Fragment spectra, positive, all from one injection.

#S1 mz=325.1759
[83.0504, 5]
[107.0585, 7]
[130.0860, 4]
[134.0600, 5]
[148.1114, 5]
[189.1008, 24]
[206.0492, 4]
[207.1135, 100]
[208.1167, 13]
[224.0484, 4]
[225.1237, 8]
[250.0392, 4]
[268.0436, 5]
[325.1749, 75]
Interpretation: Tentative formulas, best first: C16H25N2O5+ (score 0.28, explains 41%). Observed at 2.2 min.

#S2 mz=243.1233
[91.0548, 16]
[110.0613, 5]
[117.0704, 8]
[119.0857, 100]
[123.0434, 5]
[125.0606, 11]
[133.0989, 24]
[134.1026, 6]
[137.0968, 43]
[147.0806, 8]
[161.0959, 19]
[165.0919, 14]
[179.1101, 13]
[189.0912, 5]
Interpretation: Likely formula C12H18O5 ([M+H]+, ion C12H19O5+). Confidence 0.85. Observed at 3.1 min.
Assigned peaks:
91.0548 C7H7+
117.0704 C9H9+
119.0857 C9H11+
123.0434 C7H7O2+
125.0606 C7H9O2+
137.0968 C9H13O+
147.0806 C10H11O+ (C2H8O4 lost)
161.0959 C11H13O+ (CH6O4 lost)
165.0919 C10H13O2+ (C2H6O3 lost)
189.0912 C12H13O2+ (3 H2O lost)

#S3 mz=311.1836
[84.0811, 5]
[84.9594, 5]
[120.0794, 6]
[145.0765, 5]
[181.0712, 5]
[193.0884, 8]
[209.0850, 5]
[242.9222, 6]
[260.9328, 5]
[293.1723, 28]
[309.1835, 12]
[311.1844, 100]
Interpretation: Precursor loses H2O to 293.1723. Fragments with one fitting formula: 145.0765 C9H9N2+, 84.0811 C5H10N+. Possible markers: 84.0811 (lysine or pipecolate immonium). Observed at 2.9 min.

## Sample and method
Source: Mus musculus
Acquired on: maXis
Material: feces
Treatment: activating DREADD virus with C21
Genotype: TH-Cre
Time: day 5 of C21
